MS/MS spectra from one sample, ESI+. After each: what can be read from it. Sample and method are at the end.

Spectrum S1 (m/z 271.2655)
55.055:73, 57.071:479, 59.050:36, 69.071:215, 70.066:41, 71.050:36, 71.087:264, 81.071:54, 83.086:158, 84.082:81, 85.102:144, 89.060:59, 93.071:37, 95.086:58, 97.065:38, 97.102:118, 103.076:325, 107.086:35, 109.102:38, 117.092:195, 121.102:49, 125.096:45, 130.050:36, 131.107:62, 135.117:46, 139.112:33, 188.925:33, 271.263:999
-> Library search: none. Formula: undetermined. By mass alone: 85.102 C6H13+, 83.086 C6H11+, 71.087 C5H11+, 69.071 C5H9+, 57.071 C4H9+. Retention 2.2 min.

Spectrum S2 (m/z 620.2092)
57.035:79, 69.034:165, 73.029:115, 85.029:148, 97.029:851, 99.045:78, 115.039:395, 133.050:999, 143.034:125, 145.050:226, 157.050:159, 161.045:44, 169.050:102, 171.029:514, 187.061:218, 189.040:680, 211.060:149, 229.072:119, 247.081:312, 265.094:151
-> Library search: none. Formula: undetermined. By mass alone: 85.029 C4H5O2+, 73.029 C3H5O2+, 57.035 C3H5O+. Retention 2.2 min.

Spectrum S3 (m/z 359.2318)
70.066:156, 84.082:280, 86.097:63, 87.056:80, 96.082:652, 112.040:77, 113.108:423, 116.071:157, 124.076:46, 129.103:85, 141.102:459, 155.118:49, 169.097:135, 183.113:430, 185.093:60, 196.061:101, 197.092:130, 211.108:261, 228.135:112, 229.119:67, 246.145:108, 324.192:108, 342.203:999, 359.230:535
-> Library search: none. Formula: undetermined. By mass alone: 116.071 C5H10NO2+, 113.108 C6H13N2+, 96.082 C6H10N+, 84.082 C5H10N+, 70.066 C4H8N+. Retention 2.2 min.

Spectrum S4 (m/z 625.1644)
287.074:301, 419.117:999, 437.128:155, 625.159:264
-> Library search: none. Formula: undetermined. Retention 2.2 min.

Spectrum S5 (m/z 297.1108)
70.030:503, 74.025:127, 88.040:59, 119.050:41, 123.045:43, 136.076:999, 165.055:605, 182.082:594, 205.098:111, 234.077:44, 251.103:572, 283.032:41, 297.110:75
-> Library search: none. Formula: undetermined. By mass alone: 88.040 C3H6NO2+, 74.025 C2H4NO2+, 70.030 C3H4NO+. Retention 2.2 min.

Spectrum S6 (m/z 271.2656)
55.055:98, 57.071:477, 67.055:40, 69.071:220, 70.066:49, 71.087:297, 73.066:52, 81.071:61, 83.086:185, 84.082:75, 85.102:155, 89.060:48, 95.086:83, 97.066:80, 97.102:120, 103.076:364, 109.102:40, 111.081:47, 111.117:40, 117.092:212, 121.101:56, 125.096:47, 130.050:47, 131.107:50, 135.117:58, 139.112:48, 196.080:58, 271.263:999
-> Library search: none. Formula: undetermined. By mass alone: 85.102 C6H13+, 83.086 C6H11+, 71.087 C5H11+, 69.071 C5H9+, 57.071 C4H9+. Retention 2.2 min.

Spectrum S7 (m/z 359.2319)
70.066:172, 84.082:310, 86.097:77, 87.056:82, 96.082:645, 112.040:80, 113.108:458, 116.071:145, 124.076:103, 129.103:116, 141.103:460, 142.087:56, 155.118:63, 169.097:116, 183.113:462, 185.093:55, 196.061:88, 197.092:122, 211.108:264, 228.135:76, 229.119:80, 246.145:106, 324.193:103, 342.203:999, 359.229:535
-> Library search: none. Formula: undetermined. By mass alone: 116.071 C5H10NO2+, 113.108 C6H13N2+, 96.082 C6H10N+, 84.082 C5H10N+, 70.066 C4H8N+. Retention 2.2 min.

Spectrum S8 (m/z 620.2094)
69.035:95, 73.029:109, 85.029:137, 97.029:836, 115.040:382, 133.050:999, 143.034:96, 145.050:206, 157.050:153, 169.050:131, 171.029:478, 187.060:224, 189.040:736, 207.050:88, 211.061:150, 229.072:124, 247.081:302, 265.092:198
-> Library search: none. Formula: undetermined. By mass alone: 85.029 C4H5O2+, 73.029 C3H5O2+. Retention 2.2 min.

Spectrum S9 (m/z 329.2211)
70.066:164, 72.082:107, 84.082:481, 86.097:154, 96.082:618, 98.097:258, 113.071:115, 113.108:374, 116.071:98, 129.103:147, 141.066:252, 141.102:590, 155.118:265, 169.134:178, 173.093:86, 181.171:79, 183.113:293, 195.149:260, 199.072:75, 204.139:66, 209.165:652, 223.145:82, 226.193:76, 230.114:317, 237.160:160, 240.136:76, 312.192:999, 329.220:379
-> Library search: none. Formula: undetermined. By mass alone: 113.108 C6H13N2+, 98.097 C6H12N+, 96.082 C6H10N+, 84.082 C5H10N+, 70.066 C4H8N+. Retention 2.3 min.

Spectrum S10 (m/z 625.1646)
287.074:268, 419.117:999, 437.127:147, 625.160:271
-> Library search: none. Formula: undetermined. Retention 2.3 min.

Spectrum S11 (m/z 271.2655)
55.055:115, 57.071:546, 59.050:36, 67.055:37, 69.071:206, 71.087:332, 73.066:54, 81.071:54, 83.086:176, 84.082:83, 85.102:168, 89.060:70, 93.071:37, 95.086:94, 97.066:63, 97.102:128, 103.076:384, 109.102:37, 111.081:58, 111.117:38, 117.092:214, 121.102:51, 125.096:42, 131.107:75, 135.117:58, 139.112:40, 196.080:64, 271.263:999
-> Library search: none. Formula: undetermined. By mass alone: 85.102 C6H13+, 83.086 C6H11+, 71.087 C5H11+, 69.071 C5H9+, 57.071 C4H9+. Retention 2.3 min.

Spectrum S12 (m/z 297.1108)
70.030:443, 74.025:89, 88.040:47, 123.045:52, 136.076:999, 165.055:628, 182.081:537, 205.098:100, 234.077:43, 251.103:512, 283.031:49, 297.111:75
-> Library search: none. Formula: undetermined. By mass alone: 74.025 C2H4NO2+, 70.030 C3H4NO+. Retention 2.3 min.

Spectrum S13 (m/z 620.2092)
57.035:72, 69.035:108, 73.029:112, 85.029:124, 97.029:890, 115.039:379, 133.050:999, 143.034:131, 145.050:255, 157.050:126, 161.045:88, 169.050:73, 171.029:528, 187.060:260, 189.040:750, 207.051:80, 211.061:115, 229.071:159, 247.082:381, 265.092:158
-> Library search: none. Formula: undetermined. By mass alone: 85.029 C4H5O2+, 73.029 C3H5O2+, 57.035 C3H5O+. Retention 2.3 min.

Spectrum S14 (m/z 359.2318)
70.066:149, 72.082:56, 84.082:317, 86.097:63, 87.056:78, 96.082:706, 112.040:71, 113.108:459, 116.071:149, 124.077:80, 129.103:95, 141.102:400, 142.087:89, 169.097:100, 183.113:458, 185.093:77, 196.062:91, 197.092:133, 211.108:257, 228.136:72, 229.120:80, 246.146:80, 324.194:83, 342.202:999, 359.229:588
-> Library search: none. Formula: undetermined. By mass alone: 116.071 C5H10NO2+, 113.108 C6H13N2+, 96.082 C6H10N+, 84.082 C5H10N+, 70.066 C4H8N+. Retention 2.3 min.

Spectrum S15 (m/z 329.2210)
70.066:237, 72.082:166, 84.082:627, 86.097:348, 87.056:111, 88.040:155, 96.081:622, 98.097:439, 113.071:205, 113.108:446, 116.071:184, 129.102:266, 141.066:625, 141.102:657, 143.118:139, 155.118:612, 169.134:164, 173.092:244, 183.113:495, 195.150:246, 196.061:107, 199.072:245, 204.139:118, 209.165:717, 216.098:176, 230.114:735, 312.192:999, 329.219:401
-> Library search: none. Formula: undetermined. By mass alone: 113.108 C6H13N2+, 98.097 C6H12N+, 96.081 C6H10N+, 86.097 C5H12N+, 84.082 C5H10N+. Retention 2.3 min.

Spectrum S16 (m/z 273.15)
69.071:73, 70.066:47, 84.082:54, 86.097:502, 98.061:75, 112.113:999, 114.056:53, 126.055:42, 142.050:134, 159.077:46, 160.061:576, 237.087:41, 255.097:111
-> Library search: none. Formula: undetermined. By mass alone: 112.113 C7H14N+, 86.097 C5H12N+, 84.082 C5H10N+, 69.071 C5H9+. Retention 2.3 min.

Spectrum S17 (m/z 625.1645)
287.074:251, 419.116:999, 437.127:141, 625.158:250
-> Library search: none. Formula: undetermined. Retention 2.3 min.

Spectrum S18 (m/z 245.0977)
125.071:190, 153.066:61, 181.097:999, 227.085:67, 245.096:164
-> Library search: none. Formula: undetermined. Retention 2.3 min.

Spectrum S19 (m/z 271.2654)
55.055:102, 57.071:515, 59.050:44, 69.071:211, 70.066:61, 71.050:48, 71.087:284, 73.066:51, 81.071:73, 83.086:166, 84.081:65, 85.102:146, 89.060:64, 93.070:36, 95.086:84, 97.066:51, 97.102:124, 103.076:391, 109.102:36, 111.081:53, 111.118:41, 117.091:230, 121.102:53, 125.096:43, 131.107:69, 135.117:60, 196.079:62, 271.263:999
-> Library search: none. Formula: undetermined. By mass alone: 85.102 C6H13+, 83.086 C6H11+, 71.087 C5H11+, 69.071 C5H9+, 57.071 C4H9+. Retention 2.3 min.

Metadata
Source: Streptomyces coelicolor
Acquired on: Diones UltiMate 3000
Preparation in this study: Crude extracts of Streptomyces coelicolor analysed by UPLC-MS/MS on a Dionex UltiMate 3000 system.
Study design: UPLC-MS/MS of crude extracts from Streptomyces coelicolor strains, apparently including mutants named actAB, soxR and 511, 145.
Dataset: Streptomyces data August 2019
Accession: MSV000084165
